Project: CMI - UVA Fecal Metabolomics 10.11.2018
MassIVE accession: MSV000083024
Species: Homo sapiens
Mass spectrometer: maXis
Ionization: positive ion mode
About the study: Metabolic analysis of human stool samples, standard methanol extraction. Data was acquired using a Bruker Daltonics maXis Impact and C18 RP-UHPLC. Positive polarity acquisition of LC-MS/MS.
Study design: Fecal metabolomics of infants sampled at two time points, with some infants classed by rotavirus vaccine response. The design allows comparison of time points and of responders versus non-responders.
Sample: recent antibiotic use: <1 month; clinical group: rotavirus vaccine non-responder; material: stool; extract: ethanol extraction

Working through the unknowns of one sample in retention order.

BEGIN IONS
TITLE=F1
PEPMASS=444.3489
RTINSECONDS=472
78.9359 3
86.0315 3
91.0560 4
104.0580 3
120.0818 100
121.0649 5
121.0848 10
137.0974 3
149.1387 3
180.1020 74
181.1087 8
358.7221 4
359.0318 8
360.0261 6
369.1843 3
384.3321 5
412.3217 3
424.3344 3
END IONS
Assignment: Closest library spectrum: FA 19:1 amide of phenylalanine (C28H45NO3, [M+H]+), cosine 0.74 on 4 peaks; too weak to name it. Tentative formulas, best first: C28H46NO3+ 0.74. Top candidate: [M+H]+ of C28H45NO3. If C28H46NO3+: main product ions: 180.1020 C10H14NO2+, 121.0649 C8H9O+, 120.0818 C8H10N+.

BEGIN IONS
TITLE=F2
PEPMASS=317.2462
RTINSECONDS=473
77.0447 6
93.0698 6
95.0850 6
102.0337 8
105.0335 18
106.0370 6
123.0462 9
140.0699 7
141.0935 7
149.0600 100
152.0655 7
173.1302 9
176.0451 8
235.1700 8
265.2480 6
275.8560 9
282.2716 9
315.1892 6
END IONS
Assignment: The ion is C19H34NaO2+. This ion alone may not settle the call.

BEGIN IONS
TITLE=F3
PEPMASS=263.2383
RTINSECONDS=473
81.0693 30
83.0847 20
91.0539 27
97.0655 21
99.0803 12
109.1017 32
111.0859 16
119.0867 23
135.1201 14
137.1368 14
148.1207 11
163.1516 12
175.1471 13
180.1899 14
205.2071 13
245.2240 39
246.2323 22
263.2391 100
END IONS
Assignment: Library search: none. No formula scored well. Small ions: 109.1017 C8H13+, 97.0655 C6H9O+, 91.0539 C7H7+, 81.0693 C6H9+. Possible markers: 91.0539 (benzyl or tropylium).

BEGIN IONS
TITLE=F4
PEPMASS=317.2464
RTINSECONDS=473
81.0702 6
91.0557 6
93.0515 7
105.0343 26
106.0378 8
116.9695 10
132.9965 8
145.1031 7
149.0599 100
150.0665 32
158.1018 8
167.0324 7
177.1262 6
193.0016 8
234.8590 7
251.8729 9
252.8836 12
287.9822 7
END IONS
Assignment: The ion is C19H34NaO2+. This ion alone may not settle the call.

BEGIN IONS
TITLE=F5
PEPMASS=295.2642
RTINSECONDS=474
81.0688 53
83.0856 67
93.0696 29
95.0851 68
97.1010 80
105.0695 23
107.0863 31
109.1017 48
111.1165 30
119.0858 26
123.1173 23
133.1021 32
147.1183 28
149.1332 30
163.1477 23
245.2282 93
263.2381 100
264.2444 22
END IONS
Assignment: Fragment formulas: 263.2381 C18H31O+, 97.1010 C7H13+. Ion C19H35O2+, likely [M+H]+ of C19H34O2; structure open. Confidence 0.83.

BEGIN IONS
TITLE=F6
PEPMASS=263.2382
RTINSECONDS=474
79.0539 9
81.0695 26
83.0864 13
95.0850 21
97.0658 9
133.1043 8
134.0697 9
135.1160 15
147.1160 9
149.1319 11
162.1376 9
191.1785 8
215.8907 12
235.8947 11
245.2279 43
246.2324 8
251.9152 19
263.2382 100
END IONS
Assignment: Assigned ions: 245.2279 C18H29+, 149.1319 C11H17+, 97.0658 C6H9O+, 95.0850 C7H11+, 83.0864 C6H11+, 81.0695 C6H9+. The ion is C18H31O+. May be an in-source fragment.

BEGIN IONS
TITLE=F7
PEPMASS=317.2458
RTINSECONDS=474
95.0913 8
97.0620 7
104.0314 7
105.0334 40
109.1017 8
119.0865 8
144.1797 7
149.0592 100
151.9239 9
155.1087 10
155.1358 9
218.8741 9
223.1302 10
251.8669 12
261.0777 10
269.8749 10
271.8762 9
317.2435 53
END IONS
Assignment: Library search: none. No formula scored well. Small ions: 109.1017 C8H13+.

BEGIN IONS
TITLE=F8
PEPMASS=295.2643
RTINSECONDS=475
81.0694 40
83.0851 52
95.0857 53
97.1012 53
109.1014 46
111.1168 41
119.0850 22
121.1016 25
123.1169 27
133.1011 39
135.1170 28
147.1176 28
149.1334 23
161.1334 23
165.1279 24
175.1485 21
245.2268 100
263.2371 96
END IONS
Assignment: Main product ions: 263.2371 C18H31O+, 245.2268 C18H29+, 109.1014 C8H13+, 97.1012 C7H13+, 95.0857 C7H11+, 83.0851 C6H11+. Ion C19H35O2+, likely [M+H]+ of C19H34O2; structure open. Confidence 0.83.

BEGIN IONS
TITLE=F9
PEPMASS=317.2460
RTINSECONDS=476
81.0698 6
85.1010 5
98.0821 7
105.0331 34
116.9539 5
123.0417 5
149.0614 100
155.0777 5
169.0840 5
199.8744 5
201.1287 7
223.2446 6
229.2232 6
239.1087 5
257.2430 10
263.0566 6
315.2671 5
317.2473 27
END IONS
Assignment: The ion is C19H34NaO2+. This ion alone may not settle the call. Much of the strong signal is not assigned to this ion.

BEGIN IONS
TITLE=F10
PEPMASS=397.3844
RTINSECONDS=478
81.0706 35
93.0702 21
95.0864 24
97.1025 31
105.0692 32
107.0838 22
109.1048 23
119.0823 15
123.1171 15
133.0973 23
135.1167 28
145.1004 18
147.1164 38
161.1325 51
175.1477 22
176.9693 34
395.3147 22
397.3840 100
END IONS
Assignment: Main product ions: 161.1325 C12H17+, 147.1164 C11H15+, 105.0692 C8H9+, 81.0706 C6H9+. The ion is C29H49+.

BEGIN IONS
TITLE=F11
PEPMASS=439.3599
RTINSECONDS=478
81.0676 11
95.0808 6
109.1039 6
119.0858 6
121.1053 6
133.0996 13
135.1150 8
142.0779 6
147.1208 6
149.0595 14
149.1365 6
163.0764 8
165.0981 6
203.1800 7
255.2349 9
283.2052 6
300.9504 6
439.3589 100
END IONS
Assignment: Ion formula probably C30H47O2+. A better scan would help confirm this.

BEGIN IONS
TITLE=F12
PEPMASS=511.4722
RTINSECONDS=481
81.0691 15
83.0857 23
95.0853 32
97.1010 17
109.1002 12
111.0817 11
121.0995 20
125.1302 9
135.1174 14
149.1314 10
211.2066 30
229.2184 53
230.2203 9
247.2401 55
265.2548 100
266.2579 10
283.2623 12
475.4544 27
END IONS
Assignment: The ion is C32H63O4+. A better scan would help confirm this.

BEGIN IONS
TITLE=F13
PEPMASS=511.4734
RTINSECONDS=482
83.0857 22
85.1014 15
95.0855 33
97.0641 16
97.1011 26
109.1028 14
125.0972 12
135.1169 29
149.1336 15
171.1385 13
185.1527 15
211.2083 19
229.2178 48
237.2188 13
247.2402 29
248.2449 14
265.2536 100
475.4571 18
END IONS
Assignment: Ion formula probably C32H63O4+. A better scan would help confirm this. Confidence 0.80.

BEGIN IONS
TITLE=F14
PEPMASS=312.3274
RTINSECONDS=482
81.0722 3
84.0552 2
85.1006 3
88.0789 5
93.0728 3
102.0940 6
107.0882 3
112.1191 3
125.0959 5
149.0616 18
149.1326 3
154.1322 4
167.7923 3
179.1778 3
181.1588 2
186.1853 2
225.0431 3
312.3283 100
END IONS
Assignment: Ion formula probably C20H42NO+. A better scan would help confirm this.

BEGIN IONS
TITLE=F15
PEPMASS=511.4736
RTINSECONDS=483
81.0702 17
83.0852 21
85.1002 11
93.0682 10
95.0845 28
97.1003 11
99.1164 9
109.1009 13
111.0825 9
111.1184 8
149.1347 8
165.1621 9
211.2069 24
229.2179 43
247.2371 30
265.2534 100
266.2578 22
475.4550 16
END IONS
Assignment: Ion formula probably C32H63O4+. A better scan would help confirm this. Confidence 0.80.

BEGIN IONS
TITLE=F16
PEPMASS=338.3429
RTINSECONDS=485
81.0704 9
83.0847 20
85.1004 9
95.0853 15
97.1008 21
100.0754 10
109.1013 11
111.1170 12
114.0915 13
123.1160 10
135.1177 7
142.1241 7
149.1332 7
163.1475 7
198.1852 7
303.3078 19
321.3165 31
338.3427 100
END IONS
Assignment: Main product ions: 321.3165 C22H41O+, 97.1008 C7H13+, 83.0847 C6H11+. Tentatively the lipid FA 22:1 amide (C22H43NO, [M+H]+). Confidence 0.50.

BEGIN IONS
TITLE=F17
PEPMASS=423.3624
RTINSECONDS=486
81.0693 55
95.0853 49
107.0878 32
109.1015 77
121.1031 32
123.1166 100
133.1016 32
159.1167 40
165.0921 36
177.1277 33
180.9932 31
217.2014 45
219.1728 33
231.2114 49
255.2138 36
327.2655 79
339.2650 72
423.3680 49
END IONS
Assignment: Ion formula probably C30H47O+. A better scan would help confirm this.

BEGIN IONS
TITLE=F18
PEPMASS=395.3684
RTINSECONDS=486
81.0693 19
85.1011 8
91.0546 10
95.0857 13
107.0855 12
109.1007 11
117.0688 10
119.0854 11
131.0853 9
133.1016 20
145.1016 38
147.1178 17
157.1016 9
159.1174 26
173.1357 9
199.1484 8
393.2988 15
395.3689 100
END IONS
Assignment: Main product ions: 159.1174 C12H15+, 147.1178 C11H15+, 145.1016 C11H13+, 133.1016 C10H13+, 95.0857 C7H11+, 81.0693 C6H9+. Ion formula probably C29H47+. Class: Steroids and steroid derivatives. Confidence 0.88.
Chance of each structure: 19% Ikshusterol, CCC(CCC(C)C1CCC2C3C(O)C=C4CC(O)CCC4(C)C3CCC12C)C(C)C as [M+H-2H2O]+; 4% Stigmast-4-ene-3,6-diol, CCC(CCC(C)C1CCC2C3CC(O)C4=CC(O)CCC4(C)C3CCC12C)C(C)C as [M+H-2H2O]+; 4% CCC(CCC(C)C1CCC2C3C=CC4=CC=CCC4(C)C3CCC12C)C(C)C as [M+H]+; 73% none of these

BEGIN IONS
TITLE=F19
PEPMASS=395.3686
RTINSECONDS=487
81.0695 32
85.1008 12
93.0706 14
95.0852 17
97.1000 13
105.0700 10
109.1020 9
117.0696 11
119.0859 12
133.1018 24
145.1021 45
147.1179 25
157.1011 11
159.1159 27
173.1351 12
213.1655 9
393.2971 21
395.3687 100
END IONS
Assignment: Ion formula probably C29H47+. Confidence 0.88.
Chance of each structure: 19% Ikshusterol, CCC(CCC(C)C1CCC2C3C(O)C=C4CC(O)CCC4(C)C3CCC12C)C(C)C as [M+H-2H2O]+; 4% Stigmast-4-ene-3,6-diol, CCC(CCC(C)C1CCC2C3CC(O)C4=CC(O)CCC4(C)C3CCC12C)C(C)C as [M+H-2H2O]+; 4% CCC(CCC(C)C1CCC2C3C=CC4=CC=CCC4(C)C3CCC12C)C(C)C as [M+H]+; 73% none of these

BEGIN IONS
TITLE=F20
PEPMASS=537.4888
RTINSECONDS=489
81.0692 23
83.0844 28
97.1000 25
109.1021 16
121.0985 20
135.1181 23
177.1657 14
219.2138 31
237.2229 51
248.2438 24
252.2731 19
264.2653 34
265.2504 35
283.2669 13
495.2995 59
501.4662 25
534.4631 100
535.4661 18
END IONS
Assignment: Peaks explained: 501.4662 C34H61O2+, 237.2229 C16H29O+, 109.1021 C8H13+, 81.0692 C6H9+. Ion formula probably C34H65O4+.

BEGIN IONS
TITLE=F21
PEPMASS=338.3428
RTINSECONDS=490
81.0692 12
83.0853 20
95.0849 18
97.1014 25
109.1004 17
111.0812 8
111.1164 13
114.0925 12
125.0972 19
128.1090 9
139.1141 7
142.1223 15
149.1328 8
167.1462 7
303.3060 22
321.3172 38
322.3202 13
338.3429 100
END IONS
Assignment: Probably FA 22:1 amide, C22H43NO, as [M+H]+. Confidence 0.87.

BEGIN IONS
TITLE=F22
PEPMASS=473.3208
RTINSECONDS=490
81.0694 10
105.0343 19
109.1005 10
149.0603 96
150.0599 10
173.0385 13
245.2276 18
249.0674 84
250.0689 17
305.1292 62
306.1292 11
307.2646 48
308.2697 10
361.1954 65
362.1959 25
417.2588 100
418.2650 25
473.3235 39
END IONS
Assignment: The ion is C29H46O3P+. A better scan would help confirm this.

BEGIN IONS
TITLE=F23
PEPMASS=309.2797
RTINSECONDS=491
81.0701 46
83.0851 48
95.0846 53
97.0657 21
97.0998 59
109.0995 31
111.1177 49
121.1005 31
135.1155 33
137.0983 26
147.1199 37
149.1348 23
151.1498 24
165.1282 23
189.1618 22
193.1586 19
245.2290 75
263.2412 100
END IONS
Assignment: The ion is C20H37O2+. A better scan would help confirm this.

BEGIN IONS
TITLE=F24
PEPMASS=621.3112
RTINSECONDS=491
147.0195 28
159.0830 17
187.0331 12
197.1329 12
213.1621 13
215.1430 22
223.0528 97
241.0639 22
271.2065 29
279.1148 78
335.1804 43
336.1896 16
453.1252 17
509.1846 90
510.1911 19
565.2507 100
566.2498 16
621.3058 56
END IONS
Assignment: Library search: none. No formula scored well.

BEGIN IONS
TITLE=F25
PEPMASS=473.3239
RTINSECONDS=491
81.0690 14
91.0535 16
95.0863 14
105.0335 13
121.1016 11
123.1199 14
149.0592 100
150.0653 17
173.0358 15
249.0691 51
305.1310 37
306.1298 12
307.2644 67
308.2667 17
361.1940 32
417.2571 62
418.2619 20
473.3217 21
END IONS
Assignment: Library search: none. No formula scored well. Small ions: 121.1016 C9H13+, 95.0863 C7H11+.
